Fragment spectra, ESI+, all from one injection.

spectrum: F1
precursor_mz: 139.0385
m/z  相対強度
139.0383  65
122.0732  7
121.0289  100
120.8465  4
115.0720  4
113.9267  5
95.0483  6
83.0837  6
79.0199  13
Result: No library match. Tentative formulas, best first: C7H7O3+ 0.92. If right, neutral C7H6O3, [M+H]+. Assuming C7H7O3+: fragment formulas: 121.0289 C7H5O2+, 95.0483 C6H7O+. Mass differences fit H2O to 121.0289. Eluted at 3.3 min.

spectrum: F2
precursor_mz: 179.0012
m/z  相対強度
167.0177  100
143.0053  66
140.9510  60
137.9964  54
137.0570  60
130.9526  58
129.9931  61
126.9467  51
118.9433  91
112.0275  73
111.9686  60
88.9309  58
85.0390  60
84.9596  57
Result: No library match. No confident formula. Eluted at 1.5 min.

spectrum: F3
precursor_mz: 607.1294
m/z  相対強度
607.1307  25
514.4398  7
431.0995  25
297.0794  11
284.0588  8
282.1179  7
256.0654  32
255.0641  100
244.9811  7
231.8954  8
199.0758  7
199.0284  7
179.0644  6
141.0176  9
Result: Likely formula C27H26O16 ([M+H]+, ion C27H27O16+). This scan alone may not settle the call. Eluted at 2.5 min.
Chance of each structure for C27H26O16 [M+H]+: 10% Daidzein diglucuronide, O=C(O)C1OC(Oc2ccc(-c3coc4cc(OC5OC(C(=O)O)C(O)C(O)C5O)ccc4c3=O)cc2)C(O)C(O)C1O | 90% none of these
Peak assignments: 141.0176 = C6H5O4+ | 199.0758 = C13H11O2+ | 255.0641 = C15H11O4+ | 431.0995 = C21H19O10+ (loss of C6H8O6) | 607.1307 = C27H27O16+ precursor

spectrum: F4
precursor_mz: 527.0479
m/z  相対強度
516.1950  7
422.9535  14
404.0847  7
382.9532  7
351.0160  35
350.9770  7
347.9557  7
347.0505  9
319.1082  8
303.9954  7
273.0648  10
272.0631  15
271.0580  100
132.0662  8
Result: Ion formula probably C21H19O14S+. This scan alone may not settle the call. Eluted at 3.0 min.
Chance of each structure for C21H18O14S [M+H]+: 15% O=C(O)C1OC(Oc2cc(O)c3c(=O)cc(-c4ccc(OS(=O)(=O)O)cc4)oc3c2)C(O)C(O)C1O | 3% O=C(O)C1OC(Oc2cc(O)c3c(=O)c(-c4ccc(OS(=O)(=O)O)cc4)coc3c2)C(O)C(O)C1O | 82% none of these
Peak assignments: 351.0160 = C15H11O8S+ (loss of C6H8O6)

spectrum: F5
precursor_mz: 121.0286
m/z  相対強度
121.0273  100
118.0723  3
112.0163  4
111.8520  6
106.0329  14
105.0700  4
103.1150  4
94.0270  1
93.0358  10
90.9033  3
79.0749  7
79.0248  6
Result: Ion formula probably C7H5O2+. Possibly formed in the source. Eluted at 2.9 min.

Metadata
Source: Homo sapiens
Mass spectrometer: maXis 4G
Preparation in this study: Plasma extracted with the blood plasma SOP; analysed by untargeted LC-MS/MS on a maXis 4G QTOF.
Clinical group: healthy
Material: blood plasma
Study: Nobel twin study blood plasma
